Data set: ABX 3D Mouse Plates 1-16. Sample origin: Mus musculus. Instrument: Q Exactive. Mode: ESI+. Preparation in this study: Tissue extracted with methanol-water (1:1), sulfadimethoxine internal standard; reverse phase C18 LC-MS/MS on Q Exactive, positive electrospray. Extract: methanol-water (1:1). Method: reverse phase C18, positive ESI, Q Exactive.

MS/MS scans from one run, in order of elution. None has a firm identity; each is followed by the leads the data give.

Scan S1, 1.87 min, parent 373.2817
strong, > 33 % | 84.0810 [C5H10N+]	86.0967 [C5H12N+]	129.1024 [C6H13N2O+]	199.1808 [C11H23N2O+ (loss of C7H14N2O3)]
medium, 8–33 % | 70.0655 [C4H8N+]	72.0811 [C4H10N+]	373.2838 [precursor]
weak, ≤ 8 % | 83.0223	90.0554	101.1074	147.0770 [C5H11N2O3+]	197.1660	226.1185	227.1755 [C12H23N2O2+ (loss of C6H14N2O2)]	242.1880	285.1635	294.2103	294.3441
Assignment: C18H37N4O4+; most likely C18H36N4O4 as [M+H]+. No structure assigned. Class: Polypeptides.
Structure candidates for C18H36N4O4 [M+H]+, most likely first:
Lys-Leu-Leu, CC(C)CC(NC(=O)C(CC(C)C)NC(=O)C(N)CCCCN)C(=O)O (8%)
Lys-Leu-Ile, CCC(C)C(NC(=O)C(CC(C)C)NC(=O)C(N)CCCCN)C(=O)O (4%)
Lys-Ile-Leu, CCC(C)C(NC(=O)C(N)CCCCN)C(=O)NC(CC(C)C)C(=O)O (4%)
Lys-Ile-Ile, CCC(C)C(NC(=O)C(NC(=O)C(N)CCCCN)C(C)CC)C(=O)O (4%)
other (80%)

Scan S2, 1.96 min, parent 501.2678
strong, > 33 % | 70.0656 [C4H8N+]	87.0556 [C3H7N2O+]	229.1550 [C11H21N2O3+]
medium, 8–33 % | 86.0967 [C5H12N+]	343.1985 [C15H27N4O5+ (loss of C6H10N2O3)]
weak, ≤ 8 % | 72.0812 [C4H10N+]	84.0814	92.9466	113.0714	129.1025 [C6H13N2O+]	143.9749	167.0826	230.1598	264.0993	267.1349	309.1439	355.7315	418.2478
Assignment: Tentative composition C21H37N6O8+.

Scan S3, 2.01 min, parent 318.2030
strong, > 33 % | 159.1131 [C7H15N2O2+ (loss of C7H13NO3)]
medium, 8–33 % | 70.0656 [C4H8N+]	72.0811 [C4H10N+]	84.0811 [C5H10N+]	86.0966 [C5H12N+]	87.0553 [C3H7N2O+]	129.1027 [C6H13N2O+ (loss of C8H15NO4)]	173.1286 [C8H17N2O2+ (loss of C6H11NO3)]	187.1081 [C8H15N2O3+ (loss of C6H13NO2)]
weak, ≤ 8 % | 55.9667	60.0449 [C2H6NO+]	69.8783	87.0087	110.0716 [C5H8N3+]	120.0812 [C8H10N+ (loss of C6H18N2O5)]	136.0757
Assignment: [M+H]+ of C14H27N3O5; a weak lead is Ser-Val-Leu, CC(C)CC(NC(=O)C(NC(=O)C(N)CO)C(C)C)C(=O)O or something close to it. Class: Carboxylic acids and derivatives.
Structure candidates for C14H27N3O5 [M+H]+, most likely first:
Ser-Val-Ile, CCC(C)C(NC(=O)C(NC(=O)C(N)CO)C(C)C)C(=O)O (20%)
Ser-Val-Leu, CC(C)CC(NC(=O)C(NC(=O)C(N)CO)C(C)C)C(=O)O (15%)
Ser-Leu-Val, CC(C)CC(NC(=O)C(N)CO)C(=O)NC(C(=O)O)C(C)C (7%)
other (58%)

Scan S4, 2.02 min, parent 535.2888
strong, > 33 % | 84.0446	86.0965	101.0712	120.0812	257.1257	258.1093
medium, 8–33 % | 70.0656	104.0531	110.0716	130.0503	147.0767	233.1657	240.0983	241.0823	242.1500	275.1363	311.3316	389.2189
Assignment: By mass alone: 147.0767 C5H11N2O3+, 130.0503 C5H8NO3+, 120.0812 C8H10N+, 110.0716 C5H8N3+, 101.0712 C4H9N2O+, 86.0965 C5H12N+, 84.0446 C4H6NO+, 70.0656 C4H8N+. Formula: undetermined. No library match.

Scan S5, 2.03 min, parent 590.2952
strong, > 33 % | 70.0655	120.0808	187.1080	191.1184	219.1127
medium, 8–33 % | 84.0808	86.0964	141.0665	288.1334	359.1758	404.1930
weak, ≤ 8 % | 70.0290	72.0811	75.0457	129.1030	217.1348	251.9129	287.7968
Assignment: By mass alone: 141.0665 C6H9N2O2+, 129.1030 C6H13N2O+, 120.0808 C8H10N+, 86.0964 C5H12N+, 84.0808 C5H10N+, 72.0811 C4H10N+, 70.0655 C4H8N+, 70.0290 C3H4NO+. Formula: undetermined. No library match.

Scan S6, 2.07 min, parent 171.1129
strong, > 33 % | 72.0812 [C4H10N+ (loss of C4H5NO2)]
medium, 8–33 % | 86.0967 [C5H12N+ (loss of C3H3NO2)]	89.0711 [C3H9N2O+ (loss of C5H6O)]	143.1181 [C7H15N2O+ (loss of CO)]
weak, ≤ 8 % | 55.0548	72.0448 [C3H6NO+ (loss of C5H9NO)]	73.0845	83.0857	100.0757	130.9673	148.9773
Assignment: C8H15N2O2+; most likely C8H14N2O2 as [M+H]+. No structure assigned. Class: Carboxylic acids and derivatives.
Structure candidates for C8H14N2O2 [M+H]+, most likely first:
2-methyl-5-propan-2-yl-2,5-dihydropyrazine-3,6-diol, CC1N=C(O)C(C(C)C)N=C1O (35%)
other (65%)

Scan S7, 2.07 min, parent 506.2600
strong, > 33 % | 70.0656 [C4H8N+]
medium, 8–33 % | 72.0810 [C4H10N+]	84.0446 [C4H6NO+]	86.0966 [C5H12N+]	110.0716 [C5H8N3+]	136.0760 [C8H10NO+]	183.1490 [C10H19N2O+]	393.1810
weak, ≤ 8 % | 56.0502 [C3H6N+]	57.0685	91.9619	101.0715 [C4H9N2O+]	104.0534	108.1390	124.9512	133.0611 [C4H9N2O3+]	233.1290 [C13H17N2O2+]	373.2656
Assignment: Tentative composition C22H37N5NaO7+. This ion alone may not settle the call.

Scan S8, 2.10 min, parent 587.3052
strong, > 33 % | 70.0655 [C4H8N+]	86.0967 [C5H12N+]	157.1341 [C8H17N2O+]	187.1082 [C8H15N2O3+]
medium, 8–33 % | 72.0811 [C4H10N+]	185.1284 [C9H17N2O2+]	215.1400 [C10H19N2O3+]
weak, ≤ 8 % | 84.0446 [C4H6NO+]	101.0717	129.1021 [C6H13N2O+]	141.1023	169.0974 [C8H13N2O2+]	286.1750	302.1366	383.1942	469.9347	526.3475	569.1857
Assignment: C25H43N6O10+; most likely C25H42N6O10 as [M+H]+. No structure assigned. Class: Polypeptides.

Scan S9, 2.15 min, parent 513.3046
strong, > 33 % | 70.0655 [C4H8N+]	72.0812 [C4H10N+]	183.1496 [C10H19N2O+]	211.1447 [C11H19N2O2+]	214.1191 [C9H16N3O3+]	300.1919 [C14H26N3O4+]
medium, 8–33 % | 84.0447 [C4H6NO+]	84.0811 [C5H10N+]	86.0966 [C5H12N+]	129.1025 [C6H13N2O+]	203.1402 [C9H19N2O3+]	311.1724 [C14H23N4O4+]
weak, ≤ 8 % | 101.0713	102.0555	110.0714 [C5H8N3+]	169.0976 [C8H13N2O2+]	301.1958	396.2622
Assignment: C23H41N6O7+; most likely C23H40N6O7 as [M+H]+. No structure assigned. Class: Polypeptides.

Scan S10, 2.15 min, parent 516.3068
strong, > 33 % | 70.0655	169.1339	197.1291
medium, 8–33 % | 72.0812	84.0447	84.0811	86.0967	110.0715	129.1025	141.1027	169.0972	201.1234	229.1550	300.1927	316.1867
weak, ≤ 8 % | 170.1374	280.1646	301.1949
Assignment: Formula candidates: C28H42N3O6+, score 0.52. If right, neutral C28H41N3O6, [M+H]+. Under C28H42N3O6+: main product ions: 316.1867 C14H26N3O5+, 300.1927 C14H26N3O4+, 229.1550 C11H21N2O3+, 201.1234 C9H17N2O3+, 197.1291 C10H17N2O2+, 169.1339 C9H17N2O+, 169.0972 C8H13N2O2+, 141.1027 C7H13N2O+, 129.1025 C6H13N2O+, 110.0715 C5H8N3+, 86.0967 C5H12N+, 84.0811 C5H10N+, 84.0447 C4H6NO+, 72.0812 C4H10N+, 70.0655 C4H8N+. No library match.

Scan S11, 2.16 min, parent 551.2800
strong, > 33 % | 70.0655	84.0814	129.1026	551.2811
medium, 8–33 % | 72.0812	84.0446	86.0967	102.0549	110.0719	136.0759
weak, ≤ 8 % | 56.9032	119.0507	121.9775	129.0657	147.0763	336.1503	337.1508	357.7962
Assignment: By mass alone: 147.0763 C5H11N2O3+, 136.0759 C8H10NO+, 129.1026 C6H13N2O+, 129.0657 C5H9N2O2+, 102.0549 C4H8NO2+, 86.0967 C5H12N+, 84.0814 C5H10N+, 84.0446 C4H6NO+, 72.0812 C4H10N+, 70.0655 C4H8N+. Formula candidates: C23H40N6NaO8+, score 0.08. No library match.

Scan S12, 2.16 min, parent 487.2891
strong, > 33 % | 84.0446 [C4H6NO+]	86.0967 [C5H12N+]	129.0661 [C5H9N2O2+]	239.1143 [C10H15N4O3+]	240.0982 [C10H14N3O4+]
medium, 8–33 % | 70.0656 [C4H8N+]	72.0812 [C4H10N+]	83.0606 [C4H7N2+]	101.0712 [C4H9N2O+]	128.0821 [C5H10N3O+]	146.0927 [C5H12N3O2+]	211.1194 [C9H15N4O2+]	212.1037 [C9H14N3O3+]	231.1708 [C11H23N2O3+]	257.1252 [C10H17N4O4+]	352.1998	353.1816 [C16H25N4O5+ (loss of C5H14N2O2)]	469.2784 [C21H37N6O6+ (loss of H2O)]
Assignment: C21H39N6O7+; most likely C21H38N6O7 as [M+H]+. No structure assigned. Class: Polypeptides.

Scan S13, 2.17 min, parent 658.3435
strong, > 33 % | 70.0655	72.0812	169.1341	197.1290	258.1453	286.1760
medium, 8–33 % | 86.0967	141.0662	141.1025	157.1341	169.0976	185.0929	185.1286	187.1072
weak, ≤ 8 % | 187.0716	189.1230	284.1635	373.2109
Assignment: By mass alone: 169.1341 C9H17N2O+, 169.0976 C8H13N2O2+, 157.1341 C8H17N2O+, 141.1025 C7H13N2O+, 141.0662 C6H9N2O2+, 86.0967 C5H12N+, 72.0812 C4H10N+, 70.0655 C4H8N+. Formula: undetermined. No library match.

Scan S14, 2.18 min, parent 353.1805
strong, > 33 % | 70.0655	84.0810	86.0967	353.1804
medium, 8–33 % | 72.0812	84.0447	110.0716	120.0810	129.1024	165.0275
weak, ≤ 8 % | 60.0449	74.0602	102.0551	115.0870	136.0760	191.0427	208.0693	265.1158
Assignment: By mass alone: 136.0760 C8H10NO+, 129.1024 C6H13N2O+, 120.0810 C8H10N+, 115.0870 C5H11N2O+, 110.0716 C5H8N3+, 102.0551 C4H8NO2+, 86.0967 C5H12N+, 84.0810 C5H10N+, 84.0447 C4H6NO+, 74.0602 C3H8NO+, 72.0812 C4H10N+, 70.0655 C4H8N+, 60.0449 C2H6NO+. Formula: undetermined. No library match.

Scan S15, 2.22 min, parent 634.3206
strong, > 33 % | 70.0655 [C4H8N+]	72.0812 [C4H10N+]	141.1023 [C7H13N2O+]	169.0975 [C8H13N2O2+]	214.1190 [C9H16N3O3+]	240.1347 [C11H18N3O3+]
medium, 8–33 % | 86.0965 [C5H12N+]	182.0818 [C9H12NO3+]	197.0926 [C9H13N2O3+]	212.1033 [C9H14N3O3+]	421.2080 [C20H29N4O6+]
weak, ≤ 8 % | 186.1245 [C8H16N3O2+]	253.1193	266.1167	283.1416	311.1721 [C14H23N4O4+]	382.2088	436.2217
Assignment: C29H44N7O9+; most likely C29H43N7O9 as [M+H]+. No structure assigned. Class: Polypeptides.
Structure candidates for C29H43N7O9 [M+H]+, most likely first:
CC(NC(=O)C(C)NC(=O)C1CCCN1C(=O)C(CC(N)=O)NC(=O)C(N)C(C)C)C(=O)NC(Cc1ccc(O)cc1)C(=O)O (in silico) (17%)
other (83%)

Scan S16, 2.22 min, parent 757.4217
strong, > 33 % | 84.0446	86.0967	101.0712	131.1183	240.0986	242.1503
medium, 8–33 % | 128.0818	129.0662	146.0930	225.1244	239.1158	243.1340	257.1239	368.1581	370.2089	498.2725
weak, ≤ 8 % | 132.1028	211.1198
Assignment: By mass alone: 131.1183 C6H15N2O+, 129.0662 C5H9N2O2+, 128.0818 C5H10N3O+, 101.0712 C4H9N2O+, 86.0967 C5H12N+, 84.0446 C4H6NO+. Formula: undetermined. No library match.

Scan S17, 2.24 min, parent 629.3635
strong, > 33 % | 86.0966 [C5H12N+]	240.0982 [C10H14N3O4+]	242.1503 [C11H20N3O3+]	370.2094 [C16H28N5O5+]
medium, 8–33 % | 84.0446 [C4H6NO+]	101.0711 [C4H9N2O+]	129.0660 [C5H9N2O2+]	131.1181 [C6H15N2O+]	132.1022 [C6H14NO2+]	146.0926 [C5H12N3O2+]	197.1288 [C10H17N2O2+]	208.0971 [C11H14NO3+]	212.1031 [C9H14N3O3+]	225.1238 [C11H17N2O3+]	239.1143 [C10H15N4O3+]	243.1345 [C11H19N2O4+]	257.1247 [C10H17N4O4+]	371.1911
Assignment: C27H49N8O9+; most likely C27H48N8O9 as [M+H]+. No structure assigned. Class: Polypeptides.

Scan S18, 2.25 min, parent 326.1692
strong, > 33 % | 326.1693 [precursor]
medium, 8–33 % | 70.0656 [C4H8N+]	72.0812 [C4H10N+]	84.0811 [C5H10N+]	86.0967 [C5H12N+]	110.0714 [C5H8N3+]	120.0810 [C8H10N+]	129.1023 [C6H13N2O+ (loss of C7H12NNaO4)]
weak, ≤ 8 % | 84.0446 [C4H6NO+]	89.0597 [C4H9O2+]	112.0870 [C5H10N3+]	115.0870 [C5H11N2O+]	116.0705 [C5H10NO2+]	136.0757 [C8H10NO+ (loss of C5H15N2NaO4)]	168.1003 [C7H15NNaO2+ (loss of C6H10N2O3)]	197.1029	296.1587 [C12H23N3NaO4+ (loss of CH2O)]	308.1584 [C13H23N3NaO4+ (loss of H2O)]
Assignment: C13H25N3NaO5+; most likely C13H25N3O5 as [M+Na]+. No structure assigned. This ion alone may not settle the call.

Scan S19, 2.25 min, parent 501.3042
strong, > 33 % | 86.0966 [C5H12N+]
medium, 8–33 % | 70.0655 [C4H8N+]	72.0812 [C4H10N+]	84.0446 [C4H6NO+]	84.0811 [C5H10N+]	101.0709 [C4H9N2O+]	129.1024 [C6H13N2O+]	131.1184 [C6H15N2O+]	143.1183 [C7H15N2O+]	171.1130 [C8H15N2O2+]	200.1033 [C8H14N3O3+]	201.0872 [C8H13N2O4+]	218.1137 [C8H16N3O4+]	242.1496 [C11H20N3O3+]
weak, ≤ 8 % | 88.0395 [C3H6NO2+]	90.0551 [C3H8NO2+]	110.0715 [C5H8N3+]	157.1336 [C8H17N2O+]
Assignment: Tentative composition C22H41N6O7+. Class: Carboxylic acids and derivatives.

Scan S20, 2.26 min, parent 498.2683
strong, > 33 % | 70.0655 [C4H8N+]	84.0446 [C4H6NO+]	86.0967 [C5H12N+]
medium, 8–33 % | 72.0812 [C4H10N+]	84.0811 [C5H10N+]	101.0711 [C4H9N2O+]	110.0716 [C5H8N3+]	120.0811 [C8H10N+]	129.0659 [C5H9N2O2+]	129.1025 [C6H13N2O+]	131.1179 [C6H15N2O+]	136.0758 [C8H10NO+]	146.0930 [C5H12N3O2+]	225.1242 [C11H17N2O3+]	239.1137	240.0977 [C10H14N3O4+]	242.1505 [C11H20N3O3+]	257.1241 [C10H17N4O4+]
Assignment: C21H36N7O7+; most likely C21H35N7O7 as [M+H]+. No structure assigned. Class: Polypeptides. A better scan would help confirm this.

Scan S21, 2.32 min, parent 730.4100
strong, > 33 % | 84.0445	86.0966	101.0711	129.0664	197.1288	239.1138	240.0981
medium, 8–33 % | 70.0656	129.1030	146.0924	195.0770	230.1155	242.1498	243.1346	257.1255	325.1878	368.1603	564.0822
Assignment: By mass alone: 146.0924 C5H12N3O2+, 129.1030 C6H13N2O+, 129.0664 C5H9N2O2+, 101.0711 C4H9N2O+, 86.0966 C5H12N+, 84.0445 C4H6NO+, 70.0656 C4H8N+. Formula: undetermined. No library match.

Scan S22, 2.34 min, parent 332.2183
strong, > 33 % | 72.0812 [C4H10N+]	74.0604 [C3H8NO+]	128.1071 [C7H14NO+]	173.1288 [C8H17N2O2+ (loss of C7H13NO3)]	201.1237 [C9H17N2O3+ (loss of C6H13NO2)]	233.1499 [C10H21N2O4+ (loss of C5H9NO)]
medium, 8–33 % | 70.0655 [C4H8N+]	84.0810 [C5H10N+]	86.0966 [C5H12N+]	132.1021 [C6H14NO2+]
weak, ≤ 8 % | 55.0548 [C4H7+]	84.0446 [C4H6NO+]	120.0809 [C8H10N+]	129.1023 [C6H13N2O+]	138.0916 [C8H12NO+ (loss of C7H18N2O4)]	183.1130 [C9H15N2O2+ (loss of C6H15NO3)]	187.1444 [C9H19N2O2+ (loss of C6H11NO3)]	215.1392 [C10H19N2O3+ (loss of C5H11NO2)]
Assignment: C15H30N3O5+; most likely C15H29N3O5 as [M+H]+. No structure assigned.
Structure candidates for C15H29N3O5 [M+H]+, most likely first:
Thr-Val-Leu, CC(C)CC(NC(=O)C(NC(=O)C(N)C(C)O)C(C)C)C(=O)O (20%)
Thr-Val-Ile, CCC(C)C(NC(=O)C(NC(=O)C(N)C(C)O)C(C)C)C(=O)O (14%)
other (66%)

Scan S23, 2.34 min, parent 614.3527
strong, > 33 % | 70.0655 [C4H8N+]	72.0811 [C4H10N+]	86.0966 [C5H12N+]	129.1025 [C6H13N2O+]	185.1287 [C9H17N2O2+]	187.1080 [C8H15N2O3+]	274.1399 [C11H20N3O5+]
medium, 8–33 % | 84.0448 [C4H6NO+]	84.0809 [C5H10N+]	157.0974 [C7H13N2O2+]	157.1340 [C8H17N2O+]	185.0928 [C8H13N2O3+]	242.1510 [C11H20N3O3+]	244.1297 [C10H18N3O4+]	311.1718 [C14H23N4O4+]	313.2244 [C15H29N4O3+]	400.2569 [C18H34N5O5+]	428.2526
Assignment: C27H48N7O9+; most likely C27H47N7O9 as [M+H]+. No structure assigned. Class: Polypeptides.
Structure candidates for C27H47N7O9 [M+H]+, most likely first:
CC(C)CC(N)C(=O)NC(C)C(=O)NCC(=O)NC(C(=O)NC(CO)C(=O)N1CCCC1C(=O)NC(C)C(=O)O)C(C)C (in silico) (11%)
other (89%)

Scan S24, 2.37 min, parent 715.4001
strong, > 33 % | 70.0655 [C4H8N+]	72.0812 [C4H10N+]	86.0966 [C5H12N+]	129.1025 [C6H13N2O+]	141.1024 [C7H13N2O+]	157.0974 [C7H13N2O2+]	169.0975 [C8H13N2O2+]	185.0923 [C8H13N2O3+]	185.1286 [C9H17N2O2+]	242.1501 [C11H20N3O3+]	270.1451 [C12H20N3O4+]	288.1553 [C12H22N3O5+]	375.1884
medium, 8–33 % | 157.1336 [C8H17N2O+]	173.0924 [C7H13N2O3+]	244.1296 [C10H18N3O4+]	256.1291 [C11H18N3O4+]	313.2224 [C13H27N7O2+•]
Assignment: Tentative composition C31H55N8O11+.
Structure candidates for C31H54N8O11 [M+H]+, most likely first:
CC(C)CC(N)C(=O)NC(C)C(=O)NCC(=O)NC(C(=O)NC(CO)C(=O)N1CCCC1C(=O)NC(C)C(=O)NC(C(=O)O)C(C)O)C(C)C (in silico) (12%)
other (88%)

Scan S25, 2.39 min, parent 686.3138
strong, > 33 % | 70.0656 [C4H8N+]	72.0812 [C4H10N+]	86.0967 [C5H12N+]	129.1022 [C6H13N2O+]
medium, 8–33 % | 84.0446 [C4H6NO+]	84.0809 [C5H10N+]	141.1019 [C7H13N2O+]	157.0982	169.0973 [C8H13N2O2+]	185.1289 [C9H17N2O2+]	217.1187 [C9H17N2O4+]	242.1511	258.1452 [C11H20N3O4+]	369.0188	686.3098 [precursor]
weak, ≤ 8 % | 130.1044	185.0922 [C8H13N2O3+]	209.0913
Assignment: C30H45N7NaO10+; most likely C30H45N7O10 as [M+Na]+. No structure assigned. Class: Polypeptides. This ion alone may not settle the call.
